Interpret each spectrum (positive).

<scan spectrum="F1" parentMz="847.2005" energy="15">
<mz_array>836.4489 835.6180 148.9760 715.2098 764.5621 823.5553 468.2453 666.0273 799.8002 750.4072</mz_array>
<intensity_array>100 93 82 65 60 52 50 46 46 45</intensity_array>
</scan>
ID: No formula scored well. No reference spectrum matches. The spectrum may be mixed. RT 7.6 min.

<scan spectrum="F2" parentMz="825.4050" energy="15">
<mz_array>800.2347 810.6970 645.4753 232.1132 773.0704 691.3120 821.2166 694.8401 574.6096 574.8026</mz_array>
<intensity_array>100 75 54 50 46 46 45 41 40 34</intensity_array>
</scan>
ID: No formula scored well. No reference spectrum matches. The spectrum may be mixed. RT 7.2 min.

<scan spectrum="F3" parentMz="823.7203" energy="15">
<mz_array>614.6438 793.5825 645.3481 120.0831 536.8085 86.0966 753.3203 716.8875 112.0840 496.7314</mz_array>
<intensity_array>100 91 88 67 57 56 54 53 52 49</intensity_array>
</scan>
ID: No formula scored well. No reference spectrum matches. The spectrum may be mixed. RT 7.2 min.

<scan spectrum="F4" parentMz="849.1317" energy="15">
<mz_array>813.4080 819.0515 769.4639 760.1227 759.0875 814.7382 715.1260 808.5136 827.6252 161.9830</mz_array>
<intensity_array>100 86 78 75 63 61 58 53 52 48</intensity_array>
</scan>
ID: No formula scored well. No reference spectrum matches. The spectrum may be mixed. RT 6.5 min.

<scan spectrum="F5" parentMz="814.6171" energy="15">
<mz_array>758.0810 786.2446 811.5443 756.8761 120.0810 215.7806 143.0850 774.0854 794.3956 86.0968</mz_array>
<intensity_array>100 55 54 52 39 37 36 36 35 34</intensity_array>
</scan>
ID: No formula scored well. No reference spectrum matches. The spectrum may be mixed. RT 6.6 min.

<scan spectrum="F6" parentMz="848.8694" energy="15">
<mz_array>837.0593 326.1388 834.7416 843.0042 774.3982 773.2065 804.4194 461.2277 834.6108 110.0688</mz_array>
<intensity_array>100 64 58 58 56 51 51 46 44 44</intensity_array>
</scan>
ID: No formula scored well. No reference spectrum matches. The spectrum may be mixed. RT 7.4 min.

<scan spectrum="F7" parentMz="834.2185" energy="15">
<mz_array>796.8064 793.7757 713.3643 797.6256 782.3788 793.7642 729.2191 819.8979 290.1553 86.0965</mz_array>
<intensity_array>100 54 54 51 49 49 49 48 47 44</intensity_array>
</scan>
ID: No formula scored well. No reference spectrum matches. The spectrum may be mixed. RT 6.5 min.

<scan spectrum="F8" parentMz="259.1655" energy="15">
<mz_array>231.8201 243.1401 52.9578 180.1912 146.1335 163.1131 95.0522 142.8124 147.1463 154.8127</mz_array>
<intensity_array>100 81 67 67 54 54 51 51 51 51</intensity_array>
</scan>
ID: No formula scored well. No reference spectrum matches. RT 8.2 min.

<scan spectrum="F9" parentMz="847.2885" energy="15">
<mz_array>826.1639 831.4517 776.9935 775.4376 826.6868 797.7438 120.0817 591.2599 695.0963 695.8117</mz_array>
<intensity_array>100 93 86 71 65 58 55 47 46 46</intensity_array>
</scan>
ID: No formula scored well. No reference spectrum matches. The spectrum may be mixed. RT 7.4 min.

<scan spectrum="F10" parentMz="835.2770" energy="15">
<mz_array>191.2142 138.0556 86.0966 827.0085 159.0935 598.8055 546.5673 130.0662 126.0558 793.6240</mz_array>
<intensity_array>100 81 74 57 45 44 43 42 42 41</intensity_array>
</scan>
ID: No formula scored well. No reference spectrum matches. The spectrum may be mixed. RT 6.7 min.

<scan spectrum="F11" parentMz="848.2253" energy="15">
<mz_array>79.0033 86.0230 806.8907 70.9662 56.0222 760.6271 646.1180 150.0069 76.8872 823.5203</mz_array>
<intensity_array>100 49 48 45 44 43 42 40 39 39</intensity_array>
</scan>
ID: No formula scored well. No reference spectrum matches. The spectrum may be mixed. RT 6.6 min.

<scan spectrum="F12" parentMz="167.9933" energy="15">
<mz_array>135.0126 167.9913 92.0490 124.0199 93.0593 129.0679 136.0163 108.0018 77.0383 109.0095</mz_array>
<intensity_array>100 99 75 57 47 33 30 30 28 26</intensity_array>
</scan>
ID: No formula scored well. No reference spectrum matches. RT 7.6 min.

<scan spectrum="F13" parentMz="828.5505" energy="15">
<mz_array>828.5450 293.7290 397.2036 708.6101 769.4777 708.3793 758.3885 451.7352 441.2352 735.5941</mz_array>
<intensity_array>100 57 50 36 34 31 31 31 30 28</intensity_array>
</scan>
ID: Mass differences fit C3H9N to 769.4777. No formula scored well. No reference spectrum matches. The spectrum may be mixed. RT 8.1 min.

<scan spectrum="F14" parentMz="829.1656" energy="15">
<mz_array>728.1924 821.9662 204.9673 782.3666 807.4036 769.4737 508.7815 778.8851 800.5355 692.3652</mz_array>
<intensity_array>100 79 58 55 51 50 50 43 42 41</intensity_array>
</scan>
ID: No formula scored well. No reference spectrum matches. The spectrum may be mixed. RT 6.5 min.

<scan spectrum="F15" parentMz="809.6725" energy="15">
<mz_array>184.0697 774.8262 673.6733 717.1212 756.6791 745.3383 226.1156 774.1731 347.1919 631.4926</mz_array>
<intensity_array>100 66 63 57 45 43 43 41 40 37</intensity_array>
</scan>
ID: No formula scored well. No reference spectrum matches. The spectrum may be mixed. RT 7.0 min.

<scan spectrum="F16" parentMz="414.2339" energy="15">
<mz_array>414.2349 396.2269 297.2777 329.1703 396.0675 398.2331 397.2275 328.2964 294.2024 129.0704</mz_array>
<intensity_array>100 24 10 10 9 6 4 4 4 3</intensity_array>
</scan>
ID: Mass differences fit H2O to 396.2269. No formula scored well. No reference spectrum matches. RT 8.4 min.

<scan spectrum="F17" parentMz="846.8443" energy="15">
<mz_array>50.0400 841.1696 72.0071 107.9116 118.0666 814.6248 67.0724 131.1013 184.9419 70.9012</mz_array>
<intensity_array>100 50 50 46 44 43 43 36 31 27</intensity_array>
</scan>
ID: No formula scored well. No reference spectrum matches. The spectrum may be mixed. RT 6.9 min.

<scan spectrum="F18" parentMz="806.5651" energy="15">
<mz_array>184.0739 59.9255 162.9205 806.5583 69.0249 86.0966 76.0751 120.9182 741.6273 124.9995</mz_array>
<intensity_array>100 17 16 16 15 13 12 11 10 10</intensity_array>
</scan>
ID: Probably PC 38:6, C46H80NO8P, as [M+H]+. Confidence 0.75. The spectrum may be mixed. RT 7.7 min.
Peaks: 76.0751: C3H10NO+ | 86.0966: C5H12N+ | 124.9995: C2H6O4P+ | 184.0739: C5H15NO4P+

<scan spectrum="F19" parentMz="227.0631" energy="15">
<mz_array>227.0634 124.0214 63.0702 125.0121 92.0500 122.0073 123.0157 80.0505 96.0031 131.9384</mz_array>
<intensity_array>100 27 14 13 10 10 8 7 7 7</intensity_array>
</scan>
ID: Best ion formula, uncertain: C13H11N2S+. RT 8.2 min.

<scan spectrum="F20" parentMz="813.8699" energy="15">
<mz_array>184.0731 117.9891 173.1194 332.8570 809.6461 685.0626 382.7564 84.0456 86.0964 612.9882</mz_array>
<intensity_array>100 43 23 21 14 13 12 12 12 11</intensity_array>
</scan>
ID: No formula scored well. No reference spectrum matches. The spectrum may be mixed. RT 7.6 min.

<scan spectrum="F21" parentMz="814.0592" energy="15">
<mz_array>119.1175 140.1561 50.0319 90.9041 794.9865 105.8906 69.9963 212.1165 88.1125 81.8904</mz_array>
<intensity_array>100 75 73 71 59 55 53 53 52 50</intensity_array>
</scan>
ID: No formula scored well. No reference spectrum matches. The spectrum may be mixed. RT 6.5 min.

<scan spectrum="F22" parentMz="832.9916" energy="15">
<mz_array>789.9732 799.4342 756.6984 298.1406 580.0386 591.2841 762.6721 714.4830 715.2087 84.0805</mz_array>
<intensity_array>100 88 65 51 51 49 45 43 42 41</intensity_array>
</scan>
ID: No formula scored well. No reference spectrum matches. The spectrum may be mixed. RT 6.4 min.

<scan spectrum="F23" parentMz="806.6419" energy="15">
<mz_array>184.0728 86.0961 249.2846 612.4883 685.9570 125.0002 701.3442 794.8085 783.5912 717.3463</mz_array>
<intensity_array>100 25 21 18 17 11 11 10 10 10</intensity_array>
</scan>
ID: Tentatively the lipid PC O-40:4 (C48H90NO7P, [M+H-H2O]+). Confidence 0.58. The spectrum may be mixed. RT 6.7 min.
Peaks: 86.0961: C5H12N+ | 125.0002: C2H6O4P+ | 184.0728: C5H15NO4P+

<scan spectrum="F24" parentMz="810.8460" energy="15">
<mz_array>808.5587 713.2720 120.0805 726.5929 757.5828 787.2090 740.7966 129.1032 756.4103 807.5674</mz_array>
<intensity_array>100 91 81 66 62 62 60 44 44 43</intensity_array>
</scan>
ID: No formula scored well. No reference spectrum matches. The spectrum may be mixed. RT 6.4 min.

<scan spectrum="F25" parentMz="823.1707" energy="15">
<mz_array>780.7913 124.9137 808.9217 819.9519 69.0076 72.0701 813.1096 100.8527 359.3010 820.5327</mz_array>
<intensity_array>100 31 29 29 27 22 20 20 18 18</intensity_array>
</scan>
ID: No formula scored well. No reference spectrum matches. The spectrum may be mixed. RT 7.3 min.

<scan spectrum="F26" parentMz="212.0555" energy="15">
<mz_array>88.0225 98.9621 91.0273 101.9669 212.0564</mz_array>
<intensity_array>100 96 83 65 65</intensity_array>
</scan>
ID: [M+H]+ of C10H13NS2; best candidate, uncertain: benzyl N,N-dimethylcarbamodithioate, CN(C)C(=S)SCc1ccccc1. Much of the strong signal is not assigned to this ion. RT 8.2 min.

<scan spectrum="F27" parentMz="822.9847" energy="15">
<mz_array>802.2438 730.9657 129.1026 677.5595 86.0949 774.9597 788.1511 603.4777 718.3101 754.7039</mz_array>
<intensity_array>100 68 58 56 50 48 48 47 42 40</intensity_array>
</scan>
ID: No formula scored well. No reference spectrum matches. The spectrum may be mixed. RT 6.8 min.

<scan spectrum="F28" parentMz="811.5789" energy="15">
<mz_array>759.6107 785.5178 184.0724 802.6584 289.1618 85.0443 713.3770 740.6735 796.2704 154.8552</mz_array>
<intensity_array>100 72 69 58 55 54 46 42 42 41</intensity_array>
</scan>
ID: No formula scored well. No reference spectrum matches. The spectrum may be mixed. RT 6.8 min.

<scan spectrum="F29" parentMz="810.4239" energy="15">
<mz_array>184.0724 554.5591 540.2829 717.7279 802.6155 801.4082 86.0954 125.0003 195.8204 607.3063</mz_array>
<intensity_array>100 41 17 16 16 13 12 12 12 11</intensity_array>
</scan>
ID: No formula scored well. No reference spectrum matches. The spectrum may be mixed. RT 7.5 min.

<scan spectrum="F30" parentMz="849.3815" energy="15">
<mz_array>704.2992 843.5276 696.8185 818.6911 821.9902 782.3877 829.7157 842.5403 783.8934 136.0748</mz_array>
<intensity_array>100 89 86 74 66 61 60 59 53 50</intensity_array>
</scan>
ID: No formula scored well. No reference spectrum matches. The spectrum may be mixed. RT 6.5 min.

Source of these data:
Instrument: Waters SYNAPT G2-S
